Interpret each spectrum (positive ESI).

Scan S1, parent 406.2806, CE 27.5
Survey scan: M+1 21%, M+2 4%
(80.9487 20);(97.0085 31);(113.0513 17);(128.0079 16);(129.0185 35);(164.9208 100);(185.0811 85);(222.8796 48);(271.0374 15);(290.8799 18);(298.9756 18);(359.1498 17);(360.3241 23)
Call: Best ion formula, uncertain: C20H40NO7+. This spectrum alone may not be enough to confirm it. Some main peaks are unassigned, so the spectrum may be mixed. RT 2.9 min.

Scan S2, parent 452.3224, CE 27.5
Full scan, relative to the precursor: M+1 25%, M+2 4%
(57.0707 17) = C4H9+;(71.0864 6) = C5H11+;(73.0656 5) = C4H9O+;(89.0604 89) = C4H9O2+;(97.0076 21);(101.0966 7) = C6H13O+;(107.0708 16) = C4H11O3+;(111.0445 7) = C6H7O2+;(117.0553 7) = C5H9O3+;(133.0863 50) = C6H13O3+;(145.1226 68) = C8H17O2+;(149.0235 11) = C8H5O3+;(149.1176 13) = C7H17O3+;(155.0706 62) = C8H11O3+;(157.0864 15) = C8H13O3+;(163.1332 100) = C8H19O3+;(164.9212 8);(173.0811 11) = C8H13O4+;(177.1121 8) = C8H17O4+;(180.8948 7);(217.1075 34) = C10H17O5+;(239.1488 23) = C10H23O6+;(248.8826 8);(255.1597 18);(261.1339 10);(273.1696 5);(311.2595 6) = C19H35O3+ (loss of C3H11NO5);(317.1965 32)
Call: Likely Bis[2-(2-butoxyethoxy)ethyl] hexandioate, CCCCOCCOCCOC(=O)CCCCC(=O)OCCOCCOCCCC (C22H42O8, [M+NH4]+). RT 3.0 min.
Candidates for C22H42O8 [M+NH4]+, with the chance of each: 0.71 Bis[2-(2-butoxyethoxy)ethyl] hexandioate, CCCCOCCOCCOC(=O)CCCCC(=O)OCCOCCOCCCC; 0.29 not listed

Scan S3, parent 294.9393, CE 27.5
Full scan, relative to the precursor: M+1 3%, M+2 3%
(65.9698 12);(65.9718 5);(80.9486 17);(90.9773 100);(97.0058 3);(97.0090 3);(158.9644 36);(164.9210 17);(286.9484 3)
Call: Reads as inorganic or metal-containing ion. RT 3.0 min.

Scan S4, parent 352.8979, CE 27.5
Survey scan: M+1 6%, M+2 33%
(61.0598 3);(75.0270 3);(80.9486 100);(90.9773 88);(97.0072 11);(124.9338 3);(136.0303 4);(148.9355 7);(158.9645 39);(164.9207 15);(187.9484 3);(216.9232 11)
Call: Reads as inorganic or metal-containing ion. RT 3.0 min.

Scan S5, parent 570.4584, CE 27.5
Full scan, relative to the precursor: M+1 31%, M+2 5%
(57.0708 6) = C4H9+;(66.0439 69);(71.0862 10) = C5H11+;(85.1018 8) = C6H13+;(87.0447 8) = C4H7O2+;(89.0604 100) = C4H9O2+;(97.0080 18);(107.0706 9) = C4H11O3+;(133.0863 96) = C6H13O3+;(149.1175 14) = C7H17O3+;(162.2036 5);(164.9209 10);(177.1124 24) = C8H17O4+;(218.8889 6);(277.7040 6);(306.8530 9);(365.8548 6);(371.2285 10) = C16H35O9+ (loss of C13H29N);(380.2213 6);(541.4355 6);(551.9430 7)
Call: Likely formula C29H60O9 ([M+NH4]+, ion C29H64NO9+). RT 3.0 min.
Candidates for C29H60O9 [M+NH4]+, with the chance of each: 0.17 CCCCCCCCCCCCCOCCOCCOCCOCCOCCOCCOCCOCCO; 0.10 CCCCCCCCCCCC(C)OCCOCCOCCOCCOCCOCCOCCOCCO; 0.05 CCCCCCCCCCOCCOCCOCCOCCOCCOCCOCCOCCOC(C)C; 0.03 CC(C)CCCCCCCCCCOCCOCCOCCOCCOCCOCCOCCOCCO; 0.65 not listed

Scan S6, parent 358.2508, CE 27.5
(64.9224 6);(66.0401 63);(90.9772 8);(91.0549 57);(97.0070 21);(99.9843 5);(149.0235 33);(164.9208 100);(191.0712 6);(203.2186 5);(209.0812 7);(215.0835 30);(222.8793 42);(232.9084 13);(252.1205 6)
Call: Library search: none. Formula: undetermined. Fragments with one fitting formula: 149.0235 C8H5O3+, 91.0549 C7H7+. Often a marker: 149.0235 (phthalate), 91.0549 (benzyl or tropylium); isomers are possible. The spectrum may be mixed. RT 3.0 min.

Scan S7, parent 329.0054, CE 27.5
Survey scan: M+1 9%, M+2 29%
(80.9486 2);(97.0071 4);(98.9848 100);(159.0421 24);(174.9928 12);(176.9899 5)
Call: Best ion formula, uncertain: C9H19Cl3O4P+. The selected precursor is its M+2 isotope peak. RT 3.0 min.

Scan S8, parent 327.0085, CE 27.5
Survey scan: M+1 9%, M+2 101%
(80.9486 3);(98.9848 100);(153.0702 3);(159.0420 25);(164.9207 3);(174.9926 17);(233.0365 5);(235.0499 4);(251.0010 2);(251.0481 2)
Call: Best ion formula, uncertain: C9H19Cl3O4P+. RT 3.0 min.

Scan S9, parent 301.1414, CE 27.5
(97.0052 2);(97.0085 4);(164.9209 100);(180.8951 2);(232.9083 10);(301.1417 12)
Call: Composition C16H22NaO4+; not identified further. This ion alone may not settle the call. Some main peaks are unassigned, so the spectrum may be mixed. The spectrum may be mixed. RT 3.0 min.

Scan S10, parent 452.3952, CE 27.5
(57.0708 9) = C4H9+;(71.0864 10) = C5H11+;(89.0604 94);(97.0070 12);(101.0967 11) = C6H13O+;(107.0709 18) = C4H11O3+;(111.0445 9) = C6H7O2+;(133.0864 48);(135.1155 4);(145.1226 77) = C8H17O2+;(149.0237 11);(149.1177 15) = C7H17O3+;(151.0966 5) = C6H15O4+;(155.0706 63) = C8H11O3+;(157.0863 19) = C8H13O3+;(163.1333 100) = C8H19O3+;(167.0341 7);(173.0812 4) = C8H13O4+;(177.1127 10);(180.8951 6);(184.0733 5);(195.1237 5) = C8H19O5+;(217.1075 37);(239.1496 31) = C10H23O6+;(248.8819 8);(255.1596 13);(261.1340 17);(317.1964 37)
Call: Likely formula C24H50O6 ([M+NH4]+, ion C24H54NO6+). The spectrum may be mixed. RT 3.0 min.
Candidates for C24H50O6 [M+NH4]+, with the chance of each: 0.19 CCCCCCCCCCCCCCOCCOCCOCCOCCOCCO; 0.09 CCCCCCCCCCOCCOCCOCCOCCOCCOCCCC; 0.72 not listed

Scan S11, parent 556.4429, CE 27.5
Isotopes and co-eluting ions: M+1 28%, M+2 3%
(57.0707 14) = C4H9+;(71.0864 10) = C5H11+;(80.9485 14);(85.1020 7) = C6H13+;(89.0604 100) = C4H9O2+;(90.9774 25);(97.0055 15);(97.0089 18);(107.0708 8) = C4H11O3+;(133.0862 71) = C6H13O3+;(158.9646 16);(177.1129 14) = C8H17O4+;(216.9231 62);(226.9516 48);(294.8792 8);(364.1833 7);(369.8876 7);(401.8437 6);(424.7748 7);(523.7151 6)
Call: [M+NH4]+ of C28H58O9; probably Octaethylene glycol monododecyl ether, CCCCCCCCCCCCOCCOCCOCCOCCOCCOCCOCCOCCO or a near isomer. Class: Organooxygen compounds. RT 3.1 min.
Candidates for C28H58O9 [M+NH4]+, with the chance of each: 0.75 Octaethylene glycol monododecyl ether, CCCCCCCCCCCCOCCOCCOCCOCCOCCOCCOCCOCCO; 0.25 not listed

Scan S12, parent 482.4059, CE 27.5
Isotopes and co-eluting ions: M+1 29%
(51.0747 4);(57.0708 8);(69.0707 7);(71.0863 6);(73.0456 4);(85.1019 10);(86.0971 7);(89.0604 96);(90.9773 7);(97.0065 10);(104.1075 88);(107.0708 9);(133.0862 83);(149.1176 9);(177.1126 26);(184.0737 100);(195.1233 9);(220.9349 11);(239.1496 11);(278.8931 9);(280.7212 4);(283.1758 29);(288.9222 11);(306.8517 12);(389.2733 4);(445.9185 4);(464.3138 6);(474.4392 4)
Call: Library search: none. Formula: undetermined. Fragments with one fitting formula: 149.1176 C7H17O3+, 133.0862 C6H13O3+, 107.0708 C4H11O3+, 104.1075 C5H14NO+, 89.0604 C4H9O2+, 86.0971 C5H12N+, 85.1019 C6H13+. Often a marker: 133.0862 (polyethylene glycol unit), 104.1075 (choline), 89.0604 (polyethylene glycol unit); isomers are possible. RT 3.1 min.

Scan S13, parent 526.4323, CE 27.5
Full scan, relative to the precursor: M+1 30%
(57.0708 6) = C4H9+;(71.0862 11) = C5H11+;(80.9486 5);(83.9616 4);(85.1019 10) = C6H13+;(87.0811 5) = C5H11O+;(89.0604 86);(97.0060 11);(97.0091 6);(132.8394 4);(133.0862 100);(149.1179 10) = C7H17O3+;(177.1126 25);(239.1496 7) = C10H23O6+;(327.2014 12) = C14H31O8+ (loss of C13H29N)
Call: Likely formula C27H56O8 ([M+NH4]+, ion C27H60NO8+). RT 3.1 min.
Candidates for C27H56O8 [M+NH4]+, with the chance of each: 0.27 CCCCCCCCCCCCCOCCOCCOCCOCCOCCOCCOCCO; 0.07 CC(C)CCCCCCCCCCOCCOCCOCCOCCOCCOCCOCCO; 0.04 CCCCCCCCCCCC(C)OCCOCCOCCOCCOCCOCCOCCO (in silico); 0.62 not listed

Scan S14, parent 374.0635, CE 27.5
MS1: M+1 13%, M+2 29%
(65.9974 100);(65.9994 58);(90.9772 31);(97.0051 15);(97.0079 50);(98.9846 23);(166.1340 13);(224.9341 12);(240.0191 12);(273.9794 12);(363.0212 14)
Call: Reads as inorganic or metal-containing ion. This scan alone may not settle the call. RT 3.1 min.

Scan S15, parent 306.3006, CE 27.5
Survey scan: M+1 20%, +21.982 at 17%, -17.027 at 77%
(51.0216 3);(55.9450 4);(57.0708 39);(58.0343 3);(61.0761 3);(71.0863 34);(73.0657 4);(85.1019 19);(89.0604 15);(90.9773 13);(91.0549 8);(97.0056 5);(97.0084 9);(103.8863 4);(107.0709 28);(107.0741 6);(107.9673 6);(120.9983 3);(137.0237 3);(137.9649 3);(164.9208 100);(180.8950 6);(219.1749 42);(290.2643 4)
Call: Likely formula C17H36O3 ([M+NH4]+, ion C17H40NO3+). Some main peaks are unassigned, so the spectrum may be mixed. RT 3.1 min.

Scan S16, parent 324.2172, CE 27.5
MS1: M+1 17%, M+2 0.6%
(57.0708 24) = C4H9+;(89.0604 11);(97.0051 18);(97.0083 28);(101.0528 11);(101.0603 14) = C5H9O2+;(143.1600 10);(149.0236 100) = C8H5O3+ (loss of C10H25NO);(164.1520 11);(180.8953 14);(209.0810 17) = C11H13O4+ (loss of C7H17N)
Call: Likely formula C18H26O4 ([M+NH4]+, ion C18H30NO4+). Class: Benzene and substituted derivatives. RT 3.1 min.
Candidates for C18H26O4 [M+NH4]+, with the chance of each: 0.16 2-O-heptyl 1-O-propyl benzene-1,2-dicarboxylate, CCCCCCCOC(=O)c1ccccc1C(=O)OCCC; 0.06 CCCOC(=O)c1ccccc1C(=O)OC(C(C)C)C(C)C; 0.05 4-O-heptyl 1-O-propyl benzene-1,4-dicarboxylate, CCCCCCCOC(=O)c1ccc(C(=O)OCCC)cc1; 0.03 3-O-heptyl 1-O-propyl benzene-1,3-dicarboxylate, CCCCCCCOC(=O)c1cccc(C(=O)OCCC)c1; 0.70 not listed

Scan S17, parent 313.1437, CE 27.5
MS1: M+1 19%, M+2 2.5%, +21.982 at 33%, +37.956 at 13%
(57.0708 4) = C4H9+;(59.0500 3);(66.0697 3);(66.0716 6);(91.0549 100) = C7H7+;(97.0064 2);(149.0237 29) = C8H5O3+ (loss of C11H16O);(159.0209 8);(191.0702 4) = C11H11O3+ (loss of C8H10O);(209.0812 6) = C11H13O4+ (loss of C8H8);(215.0837 8);(275.1412 3)
Call: [M+H]+ of C19H20O4; probably Benzyl butyl phthalate, CCCCOC(=O)c1ccccc1C(=O)OCc1ccccc1 or a near isomer. RT 3.1 min.
Candidates for C19H20O4 [M+H]+, with the chance of each: 0.83 Benzyl butyl phthalate, CCCCOC(=O)c1ccccc1C(=O)OCc1ccccc1; 0.17 not listed

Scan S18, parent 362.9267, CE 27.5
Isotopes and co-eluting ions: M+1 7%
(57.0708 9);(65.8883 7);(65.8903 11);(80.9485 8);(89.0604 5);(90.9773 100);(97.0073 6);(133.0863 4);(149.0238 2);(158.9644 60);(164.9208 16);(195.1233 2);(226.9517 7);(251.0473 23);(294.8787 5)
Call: Probably not a sample metabolite as such: salt cluster ion, C5H5O10Na6+. RT 3.1 min.

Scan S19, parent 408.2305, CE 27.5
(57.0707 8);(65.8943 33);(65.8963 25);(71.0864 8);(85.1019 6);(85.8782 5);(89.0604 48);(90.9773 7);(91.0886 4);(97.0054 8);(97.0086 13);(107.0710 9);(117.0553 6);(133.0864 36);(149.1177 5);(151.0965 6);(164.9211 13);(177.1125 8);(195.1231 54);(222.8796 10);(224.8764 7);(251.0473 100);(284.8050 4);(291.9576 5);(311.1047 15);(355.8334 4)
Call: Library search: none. Formula: undetermined. Fragments with one fitting formula: 149.1177 C7H17O3+, 133.0864 C6H13O3+, 117.0553 C5H9O3+, 107.0710 C4H11O3+, 89.0604 C4H9O2+. Often a marker: 133.0864 (polyethylene glycol unit), 89.0604 (polyethylene glycol unit); isomers are possible. The spectrum may be mixed. RT 3.1 min.

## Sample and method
Organism or sample type: Homo sapiens
MS platform: Thermo Q Exactive Orbitrap
Time: day 19
Treatment: adipogenic differentiation cocktail
Extract: ACN phase
Strain: TERT-hWA
Material: Adipocyte spheroids
Method: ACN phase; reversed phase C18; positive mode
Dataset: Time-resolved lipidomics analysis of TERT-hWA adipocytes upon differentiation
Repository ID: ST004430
